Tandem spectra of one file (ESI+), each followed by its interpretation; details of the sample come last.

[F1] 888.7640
(871.7964, 100)|(589.4951, 99)|(615.5080, 75)|(591.5063, 61)|(601.5416, 47) = C36H73O6+|
(575.5273, 27)|(617.5170, 21) = C39H69O5+|(871.0751, 11)|(603.5682, 10)|(853.7145, 9)|
(577.5640, 8)|(573.5004, 6)|(587.4930, 6)|(843.7124, 4)|(829.6879, 3)|
(616.1788, 3)|(593.5269, 3)|(590.4266, 2)|(872.6423, 2)|(602.4197, 2)|
(856.7936, 2)|(870.2720, 1)|(561.5159, 1)|(830.6896, 1)|(705.6249, 1)|
(828.6316, 1)
Assignment: Ion formula probably C55H102NO7+. (p = 0.56). tR 66.2 min.

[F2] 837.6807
(655.6197, 100)|(779.6122, 40)|(654.6164, 38)|(146.9819, 19) = C2H5NaO4P+|(778.6087, 12) = C44H86NNaO6P+|
(184.0734, 10)|(615.6266, 2)|(633.6434, 2)|(773.5428, 1)
Assignment: The ion is C47H95N2NaO6P+. (p = 0.96). tR 66.2 min.

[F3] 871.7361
(615.5546, 100) = C37H75O6+|(589.5342, 38)|(577.5724, 18)|(599.5529, 11)|(587.4950, 6)|
(616.5411, 6)|(853.9502, 5)|(617.5377, 4)|(614.7356, 3)|(295.2108, 3)|
(590.5074, 2)|(321.2502, 2)|(600.5984, 2)|(571.5330, 2)|(643.6782, 1)|
(588.6561, 1)|(575.6471, 1)|(573.5619, 1)|(601.5725, 1)|(591.5607, 1)|
(613.6781, 1)
Assignment: Ion C53H100NaO7+, likely [M+Na]+ of C53H100O7; structure open. This scan alone may not settle the call. (p = 0.74). tR 66.3 min.

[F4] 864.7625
(591.4980, 100) = C37H67O5+|(577.5187, 51) = C37H69O4+|(565.4822, 47) = C35H65O5+|(549.4871, 47) = C35H65O4+|(95.0856, 26) = C7H11+|
(184.0732, 25) = C9H12O4+•|(593.5115, 22) = C37H69O5+|(681.6456, 17)|(109.1013, 17) = C8H13+|(146.9819, 16)|
(97.1013, 15) = C7H13+|(619.5292, 15) = C39H71O5+|(123.1166, 13) = C9H15+|(121.1011, 10) = C9H13+|(111.1167, 10) = C8H15+|
(135.1167, 9) = C10H15+|(271.2274, 8) = C16H31O3+|(253.2158, 8) = C16H29O2+|(265.2521, 8) = C18H33O+|(519.4421, 7) = C33H59O4+|
(127.1116, 7) = C8H15O+|(137.1329, 7) = C10H17+|(239.2364, 7) = C16H31O+|(245.2257, 7) = C18H29+|(551.5013, 6) = C35H67O4+|
(217.1952, 6) = C16H25+|(149.1329, 6) = C11H17+|(681.5465, 6)
Assignment: Ion formula probably C53H102NO7+. tR 66.6 min.

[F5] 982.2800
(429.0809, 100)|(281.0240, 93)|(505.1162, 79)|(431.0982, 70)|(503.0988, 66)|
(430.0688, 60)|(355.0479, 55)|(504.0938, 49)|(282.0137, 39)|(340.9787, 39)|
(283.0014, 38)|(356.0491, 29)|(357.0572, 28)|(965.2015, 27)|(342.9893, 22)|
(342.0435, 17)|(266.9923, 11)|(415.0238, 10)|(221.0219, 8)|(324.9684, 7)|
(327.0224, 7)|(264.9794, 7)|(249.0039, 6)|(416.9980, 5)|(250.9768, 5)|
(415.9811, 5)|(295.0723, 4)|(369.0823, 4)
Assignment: Likely siloxane background ion. This scan alone may not settle the call. (p = 0.93). tR 66.8 min.

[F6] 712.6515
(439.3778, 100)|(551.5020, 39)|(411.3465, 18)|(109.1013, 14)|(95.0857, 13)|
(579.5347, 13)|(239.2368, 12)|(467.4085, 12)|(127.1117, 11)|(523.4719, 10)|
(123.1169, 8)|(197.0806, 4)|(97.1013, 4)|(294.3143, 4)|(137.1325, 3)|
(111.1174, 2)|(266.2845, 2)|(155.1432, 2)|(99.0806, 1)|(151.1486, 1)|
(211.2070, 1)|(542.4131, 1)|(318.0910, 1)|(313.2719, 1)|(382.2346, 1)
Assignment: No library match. Formula: undetermined. Fragments with one fitting formula: 127.1117 C8H15O+, 123.1169 C9H15+, 109.1013 C8H13+, 95.0857 C7H11+. tR 67.0 min.

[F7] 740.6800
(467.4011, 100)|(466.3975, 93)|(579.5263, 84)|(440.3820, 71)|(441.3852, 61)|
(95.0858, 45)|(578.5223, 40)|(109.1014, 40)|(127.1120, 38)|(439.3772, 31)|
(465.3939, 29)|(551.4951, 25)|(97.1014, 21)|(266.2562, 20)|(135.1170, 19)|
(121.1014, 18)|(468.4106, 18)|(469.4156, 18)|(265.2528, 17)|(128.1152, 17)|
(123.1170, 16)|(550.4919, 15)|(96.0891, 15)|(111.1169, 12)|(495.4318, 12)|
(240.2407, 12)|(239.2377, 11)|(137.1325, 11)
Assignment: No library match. Formula: undetermined. Fragments with one fitting formula: 137.1325 C10H17+, 135.1170 C10H15+, 127.1120 C8H15O+, 123.1170 C9H15+, 121.1014 C9H13+, 111.1169 C8H15+, 109.1014 C8H13+, 97.1014 C7H13+, 95.0858 C7H11+. tR 67.0 min.

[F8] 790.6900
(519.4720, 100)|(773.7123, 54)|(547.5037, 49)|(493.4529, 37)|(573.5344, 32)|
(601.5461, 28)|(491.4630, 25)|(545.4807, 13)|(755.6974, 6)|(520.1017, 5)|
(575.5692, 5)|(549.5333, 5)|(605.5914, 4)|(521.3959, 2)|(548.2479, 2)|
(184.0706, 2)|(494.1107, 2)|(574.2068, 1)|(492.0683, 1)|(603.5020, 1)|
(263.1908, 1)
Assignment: The ion is C49H92NO6+. This scan alone may not settle the call. tR 67.2 min.

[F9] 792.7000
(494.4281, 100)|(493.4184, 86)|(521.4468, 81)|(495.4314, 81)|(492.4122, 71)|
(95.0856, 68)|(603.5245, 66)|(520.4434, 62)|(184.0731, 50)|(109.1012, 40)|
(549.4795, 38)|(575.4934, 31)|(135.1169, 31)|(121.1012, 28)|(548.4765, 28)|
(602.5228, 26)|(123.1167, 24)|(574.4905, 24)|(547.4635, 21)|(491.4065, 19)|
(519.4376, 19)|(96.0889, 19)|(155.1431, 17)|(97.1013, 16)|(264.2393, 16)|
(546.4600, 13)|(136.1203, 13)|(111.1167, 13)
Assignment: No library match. Formula: undetermined. Fragments with one fitting formula: 155.1431 C10H19O+, 135.1169 C10H15+, 123.1167 C9H15+, 121.1012 C9H13+, 111.1167 C8H15+, 109.1012 C8H13+, 97.1013 C7H13+, 95.0856 C7H11+. tR 67.3 min.

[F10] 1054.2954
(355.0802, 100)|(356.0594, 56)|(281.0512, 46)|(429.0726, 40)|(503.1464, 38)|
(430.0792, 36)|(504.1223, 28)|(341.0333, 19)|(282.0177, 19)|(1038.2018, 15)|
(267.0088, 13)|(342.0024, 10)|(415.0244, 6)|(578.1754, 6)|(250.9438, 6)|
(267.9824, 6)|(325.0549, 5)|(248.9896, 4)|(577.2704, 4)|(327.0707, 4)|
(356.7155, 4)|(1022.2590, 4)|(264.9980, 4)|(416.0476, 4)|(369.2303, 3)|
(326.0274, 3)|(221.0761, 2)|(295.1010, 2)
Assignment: Likely siloxane background ion. This scan alone may not settle the call. (p = 0.93). tR 67.7 min.

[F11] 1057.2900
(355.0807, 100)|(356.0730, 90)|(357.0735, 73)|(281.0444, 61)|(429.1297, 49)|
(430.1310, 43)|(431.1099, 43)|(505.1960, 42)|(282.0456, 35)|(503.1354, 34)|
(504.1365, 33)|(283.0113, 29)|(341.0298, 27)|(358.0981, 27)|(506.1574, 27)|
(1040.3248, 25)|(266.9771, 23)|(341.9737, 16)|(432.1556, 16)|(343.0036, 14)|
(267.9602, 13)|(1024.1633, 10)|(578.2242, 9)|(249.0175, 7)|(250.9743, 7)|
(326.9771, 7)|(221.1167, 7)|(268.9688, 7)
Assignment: Likely siloxane background ion. This scan alone may not settle the call. (p = 0.93). tR 67.8 min.

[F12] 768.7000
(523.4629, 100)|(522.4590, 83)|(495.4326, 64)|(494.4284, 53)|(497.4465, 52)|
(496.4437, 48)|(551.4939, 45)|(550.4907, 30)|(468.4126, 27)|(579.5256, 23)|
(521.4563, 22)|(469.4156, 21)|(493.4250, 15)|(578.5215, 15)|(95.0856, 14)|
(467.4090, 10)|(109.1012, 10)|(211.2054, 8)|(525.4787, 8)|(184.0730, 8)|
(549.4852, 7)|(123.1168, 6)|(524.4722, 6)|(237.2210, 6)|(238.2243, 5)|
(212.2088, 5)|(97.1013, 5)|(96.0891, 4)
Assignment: Ion formula probably C47H92NO6+. What was isolated is the M+2 isotope of that ion. tR 68.0 min.

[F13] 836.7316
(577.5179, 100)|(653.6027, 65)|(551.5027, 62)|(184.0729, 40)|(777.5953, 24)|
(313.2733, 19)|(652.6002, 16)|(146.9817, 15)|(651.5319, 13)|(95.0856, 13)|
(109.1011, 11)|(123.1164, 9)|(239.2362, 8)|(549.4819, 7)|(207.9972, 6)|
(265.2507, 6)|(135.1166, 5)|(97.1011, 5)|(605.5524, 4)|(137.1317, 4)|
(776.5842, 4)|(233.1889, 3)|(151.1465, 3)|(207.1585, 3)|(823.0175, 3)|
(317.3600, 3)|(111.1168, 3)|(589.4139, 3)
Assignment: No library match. Formula: undetermined. Fragments with one fitting formula: 135.1166 C10H15+, 123.1164 C9H15+, 109.1011 C8H13+, 97.1011 C7H13+, 95.0856 C7H11+. tR 68.1 min.

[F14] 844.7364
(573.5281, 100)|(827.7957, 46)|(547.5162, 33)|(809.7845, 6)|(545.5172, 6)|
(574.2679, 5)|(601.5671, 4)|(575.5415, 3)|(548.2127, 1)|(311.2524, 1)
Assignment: The ion is C53H98NO6+. This scan alone may not settle the call. tR 68.4 min.

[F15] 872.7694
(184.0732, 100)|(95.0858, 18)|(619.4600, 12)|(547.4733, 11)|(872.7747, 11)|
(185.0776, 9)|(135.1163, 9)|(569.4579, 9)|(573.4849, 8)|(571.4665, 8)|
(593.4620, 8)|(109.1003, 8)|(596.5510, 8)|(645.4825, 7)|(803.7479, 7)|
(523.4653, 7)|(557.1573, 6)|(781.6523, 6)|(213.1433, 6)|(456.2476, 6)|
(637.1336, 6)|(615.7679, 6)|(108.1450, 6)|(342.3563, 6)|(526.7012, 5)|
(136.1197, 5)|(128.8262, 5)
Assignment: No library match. Formula: undetermined. Fragments with one fitting formula: 135.1163 C10H15+, 95.0858 C7H11+. tR 68.4 min.

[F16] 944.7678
(599.5599, 100) = C37H75O5+|(927.8206, 87)|(623.5649, 37) = C42H73NO2+•|(647.5547, 19)|(625.5787, 16) = C39H77O5+|
(649.5880, 10)|(601.5753, 9) = C37H77O5+|(645.5632, 9) = C45H73O2+|(909.8472, 8)|(597.6633, 6)|
(337.3599, 5)|(311.2371, 5) = C22H31O+|(339.2928, 4)|(600.3038, 3)|(621.5675, 3)|
(673.5650, 2)|(293.1698, 2)|(671.5981, 2)|(269.2450, 2)|(928.8440, 2)|
(627.6167, 1)|(573.5175, 1)|(912.8777, 1)|(313.2726, 1)|(287.2837, 1)|
(309.2840, 1)|(857.7699, 1)
Assignment: Ion formula probably C61H102NO6+. This scan alone may not settle the call. (p = 0.84). tR 68.4 min.

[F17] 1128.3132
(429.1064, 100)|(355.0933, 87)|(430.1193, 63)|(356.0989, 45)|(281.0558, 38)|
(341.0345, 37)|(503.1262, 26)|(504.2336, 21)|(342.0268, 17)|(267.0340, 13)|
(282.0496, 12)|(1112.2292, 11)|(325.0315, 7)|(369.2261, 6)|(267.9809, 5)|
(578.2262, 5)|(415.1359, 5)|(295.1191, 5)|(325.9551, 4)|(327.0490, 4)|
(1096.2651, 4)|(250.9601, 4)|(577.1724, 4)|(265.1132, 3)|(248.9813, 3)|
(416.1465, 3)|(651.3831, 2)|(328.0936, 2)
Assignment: Likely siloxane background ion. This scan alone may not settle the call. (p = 0.93). tR 68.4 min.

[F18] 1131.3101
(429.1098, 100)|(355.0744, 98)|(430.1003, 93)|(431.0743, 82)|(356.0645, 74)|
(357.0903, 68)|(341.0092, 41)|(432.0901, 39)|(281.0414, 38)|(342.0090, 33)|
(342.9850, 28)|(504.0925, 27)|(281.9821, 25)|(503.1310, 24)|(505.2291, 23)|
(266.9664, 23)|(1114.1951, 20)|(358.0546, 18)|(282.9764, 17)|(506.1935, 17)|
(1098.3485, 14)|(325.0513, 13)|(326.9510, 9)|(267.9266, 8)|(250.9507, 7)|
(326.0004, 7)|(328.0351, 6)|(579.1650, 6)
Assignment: Likely siloxane background ion. This scan alone may not settle the call. (p = 0.93). tR 68.5 min.

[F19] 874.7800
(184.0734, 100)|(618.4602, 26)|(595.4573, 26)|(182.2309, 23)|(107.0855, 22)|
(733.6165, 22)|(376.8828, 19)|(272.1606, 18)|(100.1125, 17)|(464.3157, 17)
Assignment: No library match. Formula: undetermined. Fragments with one fitting formula: 107.0855 C8H11+, 100.1125 C6H14N+. tR 68.6 min.

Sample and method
Organism: Mus musculus
Instrument: LTQ Orbitrap Velos
Material: lung
Time: 4 days
Method: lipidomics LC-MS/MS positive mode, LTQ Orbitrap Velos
Treatment: mock infection (PBS)
Title: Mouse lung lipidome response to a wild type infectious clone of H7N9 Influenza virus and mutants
